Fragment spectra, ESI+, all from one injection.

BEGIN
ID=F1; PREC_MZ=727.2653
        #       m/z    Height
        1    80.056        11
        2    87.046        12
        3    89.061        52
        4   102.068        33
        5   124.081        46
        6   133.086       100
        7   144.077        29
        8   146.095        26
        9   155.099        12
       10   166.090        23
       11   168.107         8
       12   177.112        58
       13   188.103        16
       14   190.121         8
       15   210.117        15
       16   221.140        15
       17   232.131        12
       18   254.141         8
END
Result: Fragments with one fitting formula: 89.061 C4H9O2+. No confident formula. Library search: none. tR 4.9 min.

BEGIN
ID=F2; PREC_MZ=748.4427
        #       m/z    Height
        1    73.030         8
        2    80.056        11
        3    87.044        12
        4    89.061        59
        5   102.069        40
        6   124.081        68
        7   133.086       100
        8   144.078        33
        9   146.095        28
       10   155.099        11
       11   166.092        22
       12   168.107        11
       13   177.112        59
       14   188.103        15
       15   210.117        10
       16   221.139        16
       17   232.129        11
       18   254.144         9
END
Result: Best ion formula, uncertain: C32H66N3O16+. Estimated probability 0.58. tR 4.9 min.
Assigned peaks: 87.044 = C4H7O2+; 89.061 = C4H9O2+; 188.103 = C7H14N3O3+; 221.139 = C10H21O5+
Candidates for C32H65N3O16 [M+H]+, with the chance of each: [N-]=[N+]=NCCOCCOCCOCCOCCOCCOCCOCCOCCOCCOCCOCCOCCOCCOCCOCCO: 0.46; something else: 0.54

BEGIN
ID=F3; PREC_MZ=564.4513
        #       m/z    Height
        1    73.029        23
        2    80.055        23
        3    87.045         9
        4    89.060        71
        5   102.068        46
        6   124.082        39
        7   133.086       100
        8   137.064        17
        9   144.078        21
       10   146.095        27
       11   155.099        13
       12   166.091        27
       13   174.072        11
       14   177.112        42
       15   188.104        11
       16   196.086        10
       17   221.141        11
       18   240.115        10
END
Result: Fragments with one fitting formula: 89.060 C4H9O2+, 73.029 C3H5O2+. No confident formula. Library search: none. tR 4.9 min.

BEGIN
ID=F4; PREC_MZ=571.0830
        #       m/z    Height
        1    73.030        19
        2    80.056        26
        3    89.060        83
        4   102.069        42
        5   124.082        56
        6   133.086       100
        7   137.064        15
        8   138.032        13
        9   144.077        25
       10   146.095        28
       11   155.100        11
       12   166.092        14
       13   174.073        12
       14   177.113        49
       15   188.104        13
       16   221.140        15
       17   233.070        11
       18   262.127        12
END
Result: Fragments with one fitting formula: 89.060 C4H9O2+. No confident formula. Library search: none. tR 4.9 min.

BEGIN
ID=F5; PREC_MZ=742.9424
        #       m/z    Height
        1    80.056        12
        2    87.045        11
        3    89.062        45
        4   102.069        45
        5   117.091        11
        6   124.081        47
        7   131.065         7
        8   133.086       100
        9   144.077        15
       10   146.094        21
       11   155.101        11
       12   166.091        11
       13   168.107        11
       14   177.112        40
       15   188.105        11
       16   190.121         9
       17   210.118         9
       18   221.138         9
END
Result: Fragments with one fitting formula: 87.045 C4H7O2+. No confident formula. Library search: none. tR 5.0 min.

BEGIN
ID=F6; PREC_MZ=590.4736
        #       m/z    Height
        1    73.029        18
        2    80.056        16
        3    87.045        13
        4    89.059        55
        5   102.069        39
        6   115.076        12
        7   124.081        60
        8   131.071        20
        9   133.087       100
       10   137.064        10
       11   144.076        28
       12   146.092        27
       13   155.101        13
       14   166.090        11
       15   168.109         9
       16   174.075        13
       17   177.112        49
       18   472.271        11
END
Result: Fragments with one fitting formula: 131.071 C6H11O3+, 115.076 C6H11O2+, 89.059 C4H9O2+, 73.029 C3H5O2+. No confident formula. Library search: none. tR 5.0 min.

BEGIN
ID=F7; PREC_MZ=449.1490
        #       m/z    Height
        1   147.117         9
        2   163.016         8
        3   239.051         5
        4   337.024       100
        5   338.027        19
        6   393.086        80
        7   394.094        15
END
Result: Best ion formula, uncertain: C19H31O8P2+. tR 5.0 min.

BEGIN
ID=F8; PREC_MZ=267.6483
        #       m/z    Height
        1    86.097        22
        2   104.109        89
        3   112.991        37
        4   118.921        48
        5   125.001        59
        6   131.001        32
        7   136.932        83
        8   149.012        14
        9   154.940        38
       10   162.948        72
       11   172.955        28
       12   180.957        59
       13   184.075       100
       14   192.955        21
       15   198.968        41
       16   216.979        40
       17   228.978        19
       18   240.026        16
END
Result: Reads as inorganic or metal-containing ion. A better scan would help confirm this. Estimated probability 0.78. tR 6.2 min.

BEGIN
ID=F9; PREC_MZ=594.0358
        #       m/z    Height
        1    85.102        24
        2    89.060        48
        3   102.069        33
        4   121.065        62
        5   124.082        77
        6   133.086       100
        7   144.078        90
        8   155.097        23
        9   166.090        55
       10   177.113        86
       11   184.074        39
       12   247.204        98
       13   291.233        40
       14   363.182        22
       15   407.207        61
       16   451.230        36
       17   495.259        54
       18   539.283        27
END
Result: Fragments with one fitting formula: 121.065 C8H9O+, 89.060 C4H9O2+. No confident formula. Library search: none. tR 6.5 min.

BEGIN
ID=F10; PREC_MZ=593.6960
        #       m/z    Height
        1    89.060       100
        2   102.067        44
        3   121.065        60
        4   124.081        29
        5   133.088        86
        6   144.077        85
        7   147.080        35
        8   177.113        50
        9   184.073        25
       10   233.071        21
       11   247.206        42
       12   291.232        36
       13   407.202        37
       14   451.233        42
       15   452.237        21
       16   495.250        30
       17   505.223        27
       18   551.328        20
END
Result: Fragments with one fitting formula: 121.065 C8H9O+, 102.067 C3H8N3O+, 89.060 C4H9O2+. No confident formula. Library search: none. tR 6.5 min.

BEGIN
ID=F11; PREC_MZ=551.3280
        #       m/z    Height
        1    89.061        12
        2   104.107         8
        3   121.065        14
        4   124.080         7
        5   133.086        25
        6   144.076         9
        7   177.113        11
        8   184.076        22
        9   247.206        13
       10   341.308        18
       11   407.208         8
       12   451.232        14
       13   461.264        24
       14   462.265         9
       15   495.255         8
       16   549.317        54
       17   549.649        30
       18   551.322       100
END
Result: Fragments with one fitting formula: 121.065 C8H9O+, 104.107 C5H14NO+. No confident formula. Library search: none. tR 6.5 min.

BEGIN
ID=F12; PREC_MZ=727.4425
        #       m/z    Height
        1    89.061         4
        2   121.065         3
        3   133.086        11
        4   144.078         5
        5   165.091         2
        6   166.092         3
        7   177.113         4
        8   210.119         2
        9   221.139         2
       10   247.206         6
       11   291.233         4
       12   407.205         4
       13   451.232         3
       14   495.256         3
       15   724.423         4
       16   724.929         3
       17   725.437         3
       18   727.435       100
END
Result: Fragments with one fitting formula: 121.065 C8H9O+. No confident formula. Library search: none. tR 6.5 min.

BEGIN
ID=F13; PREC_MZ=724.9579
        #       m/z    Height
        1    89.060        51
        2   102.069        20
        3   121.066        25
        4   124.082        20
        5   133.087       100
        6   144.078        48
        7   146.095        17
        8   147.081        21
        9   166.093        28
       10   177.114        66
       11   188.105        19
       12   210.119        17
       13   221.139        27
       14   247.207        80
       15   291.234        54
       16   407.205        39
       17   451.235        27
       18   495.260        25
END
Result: Fragments with one fitting formula: 89.060 C4H9O2+. No confident formula. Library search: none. tR 6.5 min.

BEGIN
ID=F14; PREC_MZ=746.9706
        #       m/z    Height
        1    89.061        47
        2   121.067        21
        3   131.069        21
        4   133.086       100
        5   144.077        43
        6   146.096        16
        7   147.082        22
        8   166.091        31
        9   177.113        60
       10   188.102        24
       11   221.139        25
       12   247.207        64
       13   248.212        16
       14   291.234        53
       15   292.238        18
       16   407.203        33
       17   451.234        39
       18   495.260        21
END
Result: Fragments with one fitting formula: 89.061 C4H9O2+. No confident formula. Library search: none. tR 6.5 min.

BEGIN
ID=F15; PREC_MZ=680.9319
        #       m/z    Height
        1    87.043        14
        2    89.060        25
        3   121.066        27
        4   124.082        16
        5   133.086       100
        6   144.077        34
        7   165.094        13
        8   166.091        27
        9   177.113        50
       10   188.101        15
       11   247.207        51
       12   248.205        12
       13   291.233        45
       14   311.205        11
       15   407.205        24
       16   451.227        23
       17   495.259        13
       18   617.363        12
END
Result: Fragments with one fitting formula: 89.060 C4H9O2+. No confident formula. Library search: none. tR 6.6 min.

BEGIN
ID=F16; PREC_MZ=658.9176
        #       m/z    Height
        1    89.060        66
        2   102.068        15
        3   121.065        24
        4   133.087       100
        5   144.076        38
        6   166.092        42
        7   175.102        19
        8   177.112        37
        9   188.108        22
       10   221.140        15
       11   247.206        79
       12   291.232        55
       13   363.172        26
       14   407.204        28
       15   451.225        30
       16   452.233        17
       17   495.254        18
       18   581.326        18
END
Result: Fragments with one fitting formula: 89.060 C4H9O2+. No confident formula. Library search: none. tR 6.6 min.

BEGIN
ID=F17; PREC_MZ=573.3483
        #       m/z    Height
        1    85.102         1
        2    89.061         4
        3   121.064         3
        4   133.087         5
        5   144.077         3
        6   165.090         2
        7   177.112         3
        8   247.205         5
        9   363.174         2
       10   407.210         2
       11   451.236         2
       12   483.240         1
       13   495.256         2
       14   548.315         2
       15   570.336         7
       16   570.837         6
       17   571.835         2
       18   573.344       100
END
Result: Fragments with one fitting formula: 85.102 C6H13+. No confident formula. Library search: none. tR 6.6 min.

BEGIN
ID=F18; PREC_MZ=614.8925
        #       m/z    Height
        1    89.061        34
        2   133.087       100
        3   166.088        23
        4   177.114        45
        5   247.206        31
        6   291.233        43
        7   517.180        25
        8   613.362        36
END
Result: Fragments with one fitting formula: 89.061 C4H9O2+. No confident formula. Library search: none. tR 6.6 min.

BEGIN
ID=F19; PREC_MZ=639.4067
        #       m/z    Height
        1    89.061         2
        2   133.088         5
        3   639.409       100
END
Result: Best ion formula, uncertain: C33H60NaO10+. Another ion of the same compound would help confirm this. tR 6.7 min.

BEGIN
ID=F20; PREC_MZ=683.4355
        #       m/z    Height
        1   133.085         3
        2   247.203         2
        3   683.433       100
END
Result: Best ion formula, uncertain: C35H64NaO11+. Another ion of the same compound would help confirm this. tR 6.7 min.

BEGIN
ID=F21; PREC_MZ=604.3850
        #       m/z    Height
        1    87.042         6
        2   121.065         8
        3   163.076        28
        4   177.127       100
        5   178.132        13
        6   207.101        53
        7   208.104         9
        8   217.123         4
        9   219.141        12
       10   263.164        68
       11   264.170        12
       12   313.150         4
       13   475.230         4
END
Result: Best ion formula, uncertain: C34H54NO8+. A better scan would help confirm this. tR 7.1 min.

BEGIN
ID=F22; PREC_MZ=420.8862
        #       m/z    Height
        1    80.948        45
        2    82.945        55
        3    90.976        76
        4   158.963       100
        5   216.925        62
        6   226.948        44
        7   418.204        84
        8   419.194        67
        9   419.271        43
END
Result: Reads as inorganic or metal-containing ion. Estimated probability 0.80. tR 11.4 min.

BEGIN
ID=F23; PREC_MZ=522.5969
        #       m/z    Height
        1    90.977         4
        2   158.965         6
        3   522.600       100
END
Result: Best ion formula, uncertain: C36H76N+. A better scan would help confirm this. tR 11.5 min.

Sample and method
Source: Homo sapiens
MS platform: impact
Clinical group: inflammatory bowel disease
Material: intestinal biopsy
Tags: IBD, Biopsy, GNPS, metabolomics
Accession: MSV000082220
